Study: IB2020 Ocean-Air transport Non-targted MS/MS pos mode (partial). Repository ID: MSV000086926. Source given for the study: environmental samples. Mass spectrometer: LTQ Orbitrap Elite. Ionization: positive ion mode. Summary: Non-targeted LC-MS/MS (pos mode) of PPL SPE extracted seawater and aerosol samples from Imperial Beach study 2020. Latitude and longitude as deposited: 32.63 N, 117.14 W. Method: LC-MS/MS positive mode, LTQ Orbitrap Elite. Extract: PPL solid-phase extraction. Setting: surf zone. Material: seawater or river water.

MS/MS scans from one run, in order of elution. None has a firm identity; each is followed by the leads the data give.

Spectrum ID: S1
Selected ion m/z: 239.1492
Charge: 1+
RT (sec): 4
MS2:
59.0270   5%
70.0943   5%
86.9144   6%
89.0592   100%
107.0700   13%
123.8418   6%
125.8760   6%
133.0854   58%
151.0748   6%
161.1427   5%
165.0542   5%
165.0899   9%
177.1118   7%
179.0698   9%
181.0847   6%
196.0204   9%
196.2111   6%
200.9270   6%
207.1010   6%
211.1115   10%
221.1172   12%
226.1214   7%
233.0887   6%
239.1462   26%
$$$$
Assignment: Peaks explained: 177.1118 C8H17O4+, 107.0700 C4H11O3+, 89.0592 C4H9O2+. Ion C10H23O6+, likely [M+H]+ of C10H22O6; structure open.
Structure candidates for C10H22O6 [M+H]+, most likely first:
pentaethylene glycol, OCCOCCOCCOCCOCCO: 0.39
none of these: 0.61

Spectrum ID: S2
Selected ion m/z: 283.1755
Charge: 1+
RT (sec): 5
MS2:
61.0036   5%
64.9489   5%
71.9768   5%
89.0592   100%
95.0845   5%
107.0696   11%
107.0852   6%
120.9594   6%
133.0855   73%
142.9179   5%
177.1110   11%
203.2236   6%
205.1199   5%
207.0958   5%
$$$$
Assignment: Peaks explained: 107.0696 C4H11O3+, 89.0592 C4H9O2+. [M+H]+ of C12H26O7; probably Hexaethylene glycol, OCCOCCOCCOCCOCCOCCO or a near isomer. Likely class: Organooxygen compounds.
Structure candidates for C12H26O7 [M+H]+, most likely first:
Hexaethylene glycol, OCCOCCOCCOCCOCCOCCO: 0.40
none of these: 0.60

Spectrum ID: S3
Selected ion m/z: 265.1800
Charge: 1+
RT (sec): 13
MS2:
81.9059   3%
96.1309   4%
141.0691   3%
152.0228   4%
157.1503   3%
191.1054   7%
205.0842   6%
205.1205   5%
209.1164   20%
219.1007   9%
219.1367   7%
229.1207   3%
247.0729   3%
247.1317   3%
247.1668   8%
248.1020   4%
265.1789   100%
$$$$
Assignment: Neutral losses: C2H6O to 219.1367, C4H8 to 209.1164. Composition C16H25O3+; not identified further. A better scan would help confirm this.

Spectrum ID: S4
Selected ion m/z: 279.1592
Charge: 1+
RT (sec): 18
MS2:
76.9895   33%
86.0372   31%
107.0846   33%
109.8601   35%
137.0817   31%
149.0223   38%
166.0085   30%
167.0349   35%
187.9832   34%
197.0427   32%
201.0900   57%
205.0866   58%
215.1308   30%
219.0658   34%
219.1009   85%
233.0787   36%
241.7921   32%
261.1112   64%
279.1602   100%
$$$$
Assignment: Fragments: 219.1009 C13H15O3+, 201.0900 C13H13O2+, 149.0223 C8H5O3+, 107.0846 C8H11+. Ion C16H23O4+, likely [M+H]+ of C16H22O4; structure open.

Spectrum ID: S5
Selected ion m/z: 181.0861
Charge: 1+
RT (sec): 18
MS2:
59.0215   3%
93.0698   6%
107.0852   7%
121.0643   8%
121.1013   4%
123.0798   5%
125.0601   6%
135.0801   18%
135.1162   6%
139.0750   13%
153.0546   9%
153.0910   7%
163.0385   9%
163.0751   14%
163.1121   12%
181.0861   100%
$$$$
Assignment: Neutral losses: H2O to 163.0751, C2H4 to 153.0546, C2H2O to 139.0750, CH2O2 to 135.0801. Fragment formulas: 163.0751 C10H11O2+, 139.0750 C8H11O2+, 135.0801 C9H11O+. Ion C10H13O3+, likely [M+H]+ of C10H12O3; structure open.
Structure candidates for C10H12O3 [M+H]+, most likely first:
COc1ccc(CCC(=O)O)cc1: 0.11
none of these: 0.89

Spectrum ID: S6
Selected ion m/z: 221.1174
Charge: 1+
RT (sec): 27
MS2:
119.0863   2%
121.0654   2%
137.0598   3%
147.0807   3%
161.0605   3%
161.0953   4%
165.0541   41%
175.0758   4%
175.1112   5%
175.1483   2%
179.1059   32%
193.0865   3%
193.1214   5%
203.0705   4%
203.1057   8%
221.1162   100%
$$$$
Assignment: Neutral losses: H2O to 203.1057, CO to 193.1214, C2H2O to 179.1059, C4H8 to 165.0541. Main product ions: 179.1059 C11H15O2+, 165.0541 C9H9O3+. Ion C13H17O3+, likely [M+H]+ of C13H16O3; structure open.

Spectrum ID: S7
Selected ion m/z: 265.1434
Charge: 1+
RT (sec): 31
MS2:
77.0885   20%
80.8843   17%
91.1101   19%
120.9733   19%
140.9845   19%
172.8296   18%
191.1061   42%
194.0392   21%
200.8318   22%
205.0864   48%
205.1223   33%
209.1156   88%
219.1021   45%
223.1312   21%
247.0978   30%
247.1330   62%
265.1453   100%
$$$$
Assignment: Neutral losses: H2O to 247.1330, C2H2O to 223.1312, C2H4O2 to 205.1223. Composition C15H21O4+; not identified further.

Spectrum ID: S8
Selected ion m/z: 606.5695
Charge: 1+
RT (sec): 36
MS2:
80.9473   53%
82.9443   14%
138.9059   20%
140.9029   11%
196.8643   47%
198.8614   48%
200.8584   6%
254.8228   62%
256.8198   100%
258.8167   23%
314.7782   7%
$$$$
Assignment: Reads as inorganic or metal-containing ion.

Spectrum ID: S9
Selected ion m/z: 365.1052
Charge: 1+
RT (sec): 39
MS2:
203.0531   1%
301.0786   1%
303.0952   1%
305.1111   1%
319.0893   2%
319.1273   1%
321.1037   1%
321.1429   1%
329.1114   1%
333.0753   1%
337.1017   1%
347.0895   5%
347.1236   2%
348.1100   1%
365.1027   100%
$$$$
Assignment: Tentative composition C12H22NaO11+.

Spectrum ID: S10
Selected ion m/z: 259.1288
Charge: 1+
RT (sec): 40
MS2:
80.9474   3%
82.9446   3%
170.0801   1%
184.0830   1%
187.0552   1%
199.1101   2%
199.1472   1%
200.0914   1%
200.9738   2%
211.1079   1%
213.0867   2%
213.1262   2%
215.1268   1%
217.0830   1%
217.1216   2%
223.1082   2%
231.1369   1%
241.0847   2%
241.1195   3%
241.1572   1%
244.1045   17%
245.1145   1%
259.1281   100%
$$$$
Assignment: Neutral losses: C2H6O to 213.0867. Ion C11H19N2O5+, likely [M+H]+ of C11H18N2O5; structure open. A better scan would help confirm this.
Structure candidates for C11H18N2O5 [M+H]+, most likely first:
aplysiapalythine C, CN=C1CC(O)(CO)CC(NCC(=O)O)=C1OC: 0.26
COC1=C(NC=C(O)CO)CC(O)(CO)CC1=N (in silico): 0.06
none of these: 0.68

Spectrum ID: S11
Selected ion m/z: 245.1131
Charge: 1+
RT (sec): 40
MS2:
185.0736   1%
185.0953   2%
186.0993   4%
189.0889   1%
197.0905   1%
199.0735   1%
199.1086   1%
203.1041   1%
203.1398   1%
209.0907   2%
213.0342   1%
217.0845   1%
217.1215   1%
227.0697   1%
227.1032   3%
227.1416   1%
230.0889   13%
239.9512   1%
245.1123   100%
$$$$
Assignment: Neutral losses: 2 H2O to 209.0907. [M+H]+ of C10H16N2O5; best candidate, uncertain: Palythine, COC1=C(NCC(=O)O)CC(O)(CO)CC1=N. Likely class: Carboxylic acids and derivatives. A better scan would help confirm this.
Structure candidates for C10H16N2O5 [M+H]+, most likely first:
Palythine, COC1=C(NCC(=O)O)CC(O)(CO)CC1=N: 0.69
none of these: 0.31

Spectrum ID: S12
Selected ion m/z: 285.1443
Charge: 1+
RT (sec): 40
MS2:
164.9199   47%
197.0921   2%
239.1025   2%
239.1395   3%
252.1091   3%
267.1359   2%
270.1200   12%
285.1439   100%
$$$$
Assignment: Composition C13H21N2O5+; not identified further. A better scan would help confirm this.

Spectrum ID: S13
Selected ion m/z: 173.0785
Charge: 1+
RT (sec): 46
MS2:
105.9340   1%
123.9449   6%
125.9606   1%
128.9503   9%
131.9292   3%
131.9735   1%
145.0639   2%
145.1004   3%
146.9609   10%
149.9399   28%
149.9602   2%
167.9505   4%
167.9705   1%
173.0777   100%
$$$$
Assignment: Reads as inorganic or metal-containing ion.

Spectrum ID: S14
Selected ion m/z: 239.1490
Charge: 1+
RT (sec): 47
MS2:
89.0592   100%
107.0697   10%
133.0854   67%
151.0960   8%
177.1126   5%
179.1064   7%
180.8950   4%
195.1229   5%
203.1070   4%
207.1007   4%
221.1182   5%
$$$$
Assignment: Ion C10H23O6+, likely [M+H]+ of C10H22O6; structure open. A better scan would help confirm this.
Structure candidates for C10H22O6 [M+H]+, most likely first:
pentaethylene glycol, OCCOCCOCCOCCOCCO: 0.35
none of these: 0.65

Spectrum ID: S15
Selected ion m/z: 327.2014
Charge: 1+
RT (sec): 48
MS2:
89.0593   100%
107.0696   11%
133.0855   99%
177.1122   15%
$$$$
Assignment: [M+H]+ of C14H30O8; probably heptaethylene glycol, OCCOCCOCCOCCOCCOCCOCCO or a near isomer.
Structure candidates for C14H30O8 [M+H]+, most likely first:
heptaethylene glycol, OCCOCCOCCOCCOCCOCCOCCO: 0.42
none of these: 0.58

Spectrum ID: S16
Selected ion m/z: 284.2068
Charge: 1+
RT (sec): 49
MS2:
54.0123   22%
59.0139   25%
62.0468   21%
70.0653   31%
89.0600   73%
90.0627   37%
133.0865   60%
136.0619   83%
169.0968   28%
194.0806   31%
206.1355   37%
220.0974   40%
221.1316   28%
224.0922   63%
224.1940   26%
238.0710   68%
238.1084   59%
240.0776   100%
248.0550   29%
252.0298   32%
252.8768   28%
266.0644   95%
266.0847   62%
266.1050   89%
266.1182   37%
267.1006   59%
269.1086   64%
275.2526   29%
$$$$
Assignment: Composition C12H30NO6+; not identified further. A better scan would help confirm this.
